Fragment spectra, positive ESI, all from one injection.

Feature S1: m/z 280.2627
55.0547 (12, C4H7+), 56.0499 (14, C3H6N+), 67.0546 (29, C5H7+), 69.0702 (17, C5H9+), 79.0544 (10, C6H7+), 81.0700 (36, C6H9+), 82.0652 (5, C5H8N+), 83.0856 (9, C6H11+), 93.0699 (15, C7H9+), 95.0855 (37, C7H11+), 97.1013 (7, C7H13+), 107.0853 (9, C8H11+), 109.1011 (16, C8H13+), 119.0855 (5, C9H11+), 121.1012 (11, C9H13+), 123.1169 (7, C9H15+), 133.1010 (4, C10H13+), 135.1164 (7, C10H15+), 149.1325 (5, C11H17+), 250.2525 (11, C17H32N+ (CH2O lost)), 262.2512 (11), 280.2630 (100, C18H34NO+ (precursor))
-> Tentatively the lipid SPB 18:2;O2 (C18H35NO2, [M+H-H2O]+). (p = 0.67). Observed at 329 s.

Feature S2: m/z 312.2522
55.0548 (30, C4H7+), 67.0545 (41, C5H7+), 69.0701 (36, C5H9+), 71.0857 (38, C5H11+), 79.0544 (26, C6H7+), 81.0699 (60, C6H9+), 83.0856 (55, C6H11+), 91.0540 (24, C7H7+), 93.0700 (43, C7H9+), 95.0855 (41, C7H11+), 97.1011 (71, C7H13+), 107.0855 (49, C8H11+), 109.1013 (32, C8H13+), 119.0855 (41, C9H11+), 121.1011 (32, C9H13+), 125.0960 (74, C8H13O+), 126.1277 (25, C8H16N+), 133.1014 (25, C10H13+), 189.1122 (87), 277.2160 (72, C18H29O2+ (H2O + NH3 lost)), 294.2423 (100, C18H32NO2+ (H2O lost)), 312.2524 (71, C18H34NO3+ (precursor))
-> Best ion formula, uncertain: C18H34NO3+. (p = 0.54). Observed at 335 s.

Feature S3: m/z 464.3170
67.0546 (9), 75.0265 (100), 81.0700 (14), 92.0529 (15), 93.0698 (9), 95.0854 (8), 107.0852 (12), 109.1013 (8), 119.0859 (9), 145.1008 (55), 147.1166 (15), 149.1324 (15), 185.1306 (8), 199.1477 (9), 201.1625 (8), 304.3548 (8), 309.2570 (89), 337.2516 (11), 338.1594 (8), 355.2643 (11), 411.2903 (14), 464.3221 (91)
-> Low-mass fragments fit 149.1324 C11H17+, 147.1166 C11H15+, 145.1008 C11H13+, 119.0859 C9H11+, 109.1013 C8H13+, 107.0852 C8H11+, 95.0854 C7H11+, 93.0698 C7H9+, 81.0700 C6H9+, 67.0546 C5H7+. Ranked ion formulas (unconfirmed): C27H46NO3S+ (score 0.16, explains 85%). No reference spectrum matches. Observed at 339 s.

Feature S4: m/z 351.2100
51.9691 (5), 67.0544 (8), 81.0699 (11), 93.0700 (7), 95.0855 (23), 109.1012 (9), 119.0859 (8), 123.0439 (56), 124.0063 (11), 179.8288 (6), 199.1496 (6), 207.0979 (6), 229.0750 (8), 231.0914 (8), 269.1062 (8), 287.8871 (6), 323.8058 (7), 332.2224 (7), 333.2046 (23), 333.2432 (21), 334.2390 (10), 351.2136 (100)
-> Low-mass fragments fit 123.0439 C7H7O2+, 119.0859 C9H11+, 109.1012 C8H13+, 95.0855 C7H11+, 93.0700 C7H9+, 81.0699 C6H9+, 67.0544 C5H7+. No confident formula. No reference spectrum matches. Observed at 344 s.

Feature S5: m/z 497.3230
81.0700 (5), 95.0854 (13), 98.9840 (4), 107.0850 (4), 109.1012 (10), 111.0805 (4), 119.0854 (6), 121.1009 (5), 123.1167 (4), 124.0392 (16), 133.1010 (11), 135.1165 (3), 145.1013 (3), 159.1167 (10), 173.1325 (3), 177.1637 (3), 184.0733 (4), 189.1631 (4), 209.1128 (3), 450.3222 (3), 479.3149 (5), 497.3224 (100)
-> Low-mass fragments fit 173.1325 C13H17+, 159.1167 C12H15+, 145.1013 C11H13+, 135.1165 C10H15+, 133.1010 C10H13+, 124.0392 C6H6NO2+, 123.1167 C9H15+, 121.1009 C9H13+, 119.0854 C9H11+, 111.0805 C7H11O+, 109.1012 C8H13+, 107.0850 C8H11+, 95.0854 C7H11+, 81.0700 C6H9+. No confident formula. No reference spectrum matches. Observed at 346 s.

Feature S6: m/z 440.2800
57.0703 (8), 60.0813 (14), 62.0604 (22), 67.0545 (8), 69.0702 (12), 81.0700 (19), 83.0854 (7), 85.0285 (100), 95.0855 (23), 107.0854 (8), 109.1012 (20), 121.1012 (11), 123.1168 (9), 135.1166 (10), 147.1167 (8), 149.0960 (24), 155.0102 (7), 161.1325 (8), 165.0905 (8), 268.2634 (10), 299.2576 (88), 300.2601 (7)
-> Ranked ion formulas (unconfirmed): C27H38NO4+ (score 0.58, explains 97%). If right, neutral C27H37NO4, [M+H]+. If C27H38NO4+: fragments: 165.0905 C10H13O2+, 161.1325 C12H17+, 149.0960 C10H13O+, 147.1167 C11H15+, 135.1166 C10H15+, 123.1168 C9H15+, 121.1012 C9H13+, 109.1012 C8H13+, 107.0854 C8H11+, 95.0855 C7H11+, 85.0285 C4H5O2+, 83.0854 C6H11+, 81.0700 C6H9+, 69.0702 C5H9+, 67.0545 C5H7+, 62.0604 C2H8NO+, 60.0813 C3H10N+, 57.0703 C4H9+. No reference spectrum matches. Observed at 347 s.

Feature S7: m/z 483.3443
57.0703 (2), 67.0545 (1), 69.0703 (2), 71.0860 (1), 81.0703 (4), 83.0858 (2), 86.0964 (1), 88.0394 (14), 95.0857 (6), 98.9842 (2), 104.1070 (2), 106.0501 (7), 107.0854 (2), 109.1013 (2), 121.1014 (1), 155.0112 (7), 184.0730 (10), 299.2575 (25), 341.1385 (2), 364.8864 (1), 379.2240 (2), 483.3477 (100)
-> Low-mass fragments fit 121.1014 C9H13+, 109.1013 C8H13+, 107.0854 C8H11+, 106.0501 C3H8NO3+, 104.1070 C5H14NO+, 95.0857 C7H11+, 88.0394 C3H6NO2+, 86.0964 C5H12N+, 83.0858 C6H11+, 81.0703 C6H9+, 71.0860 C5H11+, 69.0703 C5H9+, 67.0545 C5H7+, 57.0703 C4H9+. No confident formula. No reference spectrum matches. Observed at 348 s.

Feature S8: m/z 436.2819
67.0546 (7, C5H7+), 69.0702 (8, C5H9+), 71.0858 (5, C5H11+), 81.0701 (16, C6H9+), 83.0856 (5, C6H11+), 84.0808 (8, C5H10N+), 93.0697 (8, C7H9+), 95.0855 (19, C7H11+), 105.0698 (6, C8H9+), 107.0852 (8, C8H11+), 109.1012 (7, C8H13+), 121.1013 (7, C9H13+), 155.0104 (8, C3H8O5P+), 165.0913 (9, C10H13O2+), 171.1163 (6, C13H15+), 185.1322 (5, C14H17+), 264.2683 (100, C18H34N+), 282.2793 (58, C18H36NO+), 316.7172 (4), 386.9745 (4), 418.2709 (24, C21H41NO5P+ (H2O lost)), 436.2820 (21, C21H43NO6P+ (precursor))
-> Tentatively the lipid LPE O-16:2 (C21H42NO6P, [M+H]+). (p = 0.67). Observed at 357 s.

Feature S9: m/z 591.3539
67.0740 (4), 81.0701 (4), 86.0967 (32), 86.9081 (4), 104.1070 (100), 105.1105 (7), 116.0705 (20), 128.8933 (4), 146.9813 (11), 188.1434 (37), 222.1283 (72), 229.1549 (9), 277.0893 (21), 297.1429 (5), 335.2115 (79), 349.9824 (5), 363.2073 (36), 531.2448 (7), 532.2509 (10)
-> Low-mass fragments fit 116.0705 C5H10NO2+, 104.1070 C5H14NO+, 86.0967 C5H12N+. No confident formula. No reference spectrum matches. Observed at 363 s.

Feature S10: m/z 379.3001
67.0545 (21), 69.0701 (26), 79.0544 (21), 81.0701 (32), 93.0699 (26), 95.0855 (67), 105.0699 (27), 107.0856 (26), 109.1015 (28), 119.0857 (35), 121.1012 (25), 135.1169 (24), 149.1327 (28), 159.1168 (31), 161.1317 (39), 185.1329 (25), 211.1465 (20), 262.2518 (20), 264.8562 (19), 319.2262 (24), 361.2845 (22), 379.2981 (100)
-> Low-mass fragments fit 159.1168 C12H15+, 149.1327 C11H17+, 135.1169 C10H15+, 121.1012 C9H13+, 119.0857 C9H11+, 109.1015 C8H13+, 107.0856 C8H11+, 105.0699 C8H9+, 95.0855 C7H11+, 93.0699 C7H9+, 81.0701 C6H9+, 79.0544 C6H7+, 69.0701 C5H9+, 67.0545 C5H7+. No confident formula. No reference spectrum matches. Observed at 365 s.

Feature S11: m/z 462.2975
67.0546 (21, C5H7+), 69.0701 (16, C5H9+), 70.0653 (11, C4H8N+), 79.0544 (9, C6H7+), 81.0700 (25, C6H9+), 83.0856 (9, C6H11+), 84.0808 (10, C5H10N+), 91.0540 (5, C7H7+), 93.0697 (18, C7H9+), 95.0854 (31, C7H11+), 98.9845 (7, H4O4P+), 105.0698 (5, C8H9+), 107.0854 (11, C8H11+), 109.1011 (16, C8H13+), 121.1009 (16, C9H13+), 135.1167 (12, C10H15+), 290.2838 (87, C20H36N+), 308.2946 (100, C20H38NO+), 309.2975 (9), 388.2624 (10, C20H39NO4P+ (C3H6O2 lost)), 444.2858 (43, C23H43NO5P+ (H2O lost)), 462.2979 (52, C23H45NO6P+ (precursor))
-> Probably LPE O-18:3, C23H44NO6P, as [M+H]+. (p = 0.85). Observed at 369 s.

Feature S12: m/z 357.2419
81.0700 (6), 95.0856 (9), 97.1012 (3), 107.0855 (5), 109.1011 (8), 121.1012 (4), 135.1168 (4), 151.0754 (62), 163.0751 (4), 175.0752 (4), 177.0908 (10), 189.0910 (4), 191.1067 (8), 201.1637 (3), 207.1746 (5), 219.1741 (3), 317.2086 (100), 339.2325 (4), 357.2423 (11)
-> Ion formula C23H33O3+; adduct and structure open. Observed at 391 s.

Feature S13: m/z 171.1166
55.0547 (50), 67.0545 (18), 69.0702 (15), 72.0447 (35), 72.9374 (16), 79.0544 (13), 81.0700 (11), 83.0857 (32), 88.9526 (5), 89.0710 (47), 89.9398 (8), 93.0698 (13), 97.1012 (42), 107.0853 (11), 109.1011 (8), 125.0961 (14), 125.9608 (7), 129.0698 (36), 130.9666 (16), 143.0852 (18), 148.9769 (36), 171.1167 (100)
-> Best ion formula, uncertain: C13H15+. Observed at 396 s.

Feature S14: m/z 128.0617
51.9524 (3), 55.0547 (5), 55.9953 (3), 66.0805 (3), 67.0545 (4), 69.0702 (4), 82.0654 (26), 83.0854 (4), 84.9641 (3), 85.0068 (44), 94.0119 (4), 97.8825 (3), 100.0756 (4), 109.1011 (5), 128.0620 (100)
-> Low-mass fragments fit 67.0545 C5H7+. No confident formula. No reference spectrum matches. Observed at 397 s.

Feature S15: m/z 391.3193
57.0701 (6, C4H9+), 69.0701 (24, C5H9+), 73.0752 (6), 79.0545 (7, C6H7+), 81.0701 (28, C6H9+), 83.0856 (14, C6H11+), 95.0856 (24, C7H11+), 97.1012 (15, C7H13+), 109.1008 (11, C8H13+), 123.0443 (100, C7H7O2+), 126.0050 (6), 137.0595 (14, C8H9O2+), 145.1012 (7, C11H13+), 149.0599 (23, C9H9O2+), 163.0754 (51, C10H11O2+), 172.9993 (6), 176.8076 (7), 309.1755 (7), 327.1853 (8), 349.2356 (9), 350.2398 (8), 368.1599 (7)
-> Ion C25H43O3+, likely [M+H]+ of C25H42O3; structure open. (p = 0.71). Observed at 399 s.
Chance of each structure for C25H42O3 [M+H]+: OCCCCCCCCC=CCCCCCCCCCc1cc(O)cc(O)c1 (in silico) (0.06); CC(=O)CCCCCCCCCCCCCCCCCc1cc(O)cc(O)c1 (in silico) (0.04); something else (0.90)

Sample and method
Sample origin: Homo sapiens
Mass spectrometer: Q Exactive
Preparation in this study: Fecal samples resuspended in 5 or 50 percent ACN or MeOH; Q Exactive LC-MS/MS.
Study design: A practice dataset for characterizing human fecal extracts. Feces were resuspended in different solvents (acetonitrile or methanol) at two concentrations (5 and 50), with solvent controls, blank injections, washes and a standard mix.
Sample: material: feces; extract: 50% methanol
Dataset: Fecal characterization test dataset
Accession: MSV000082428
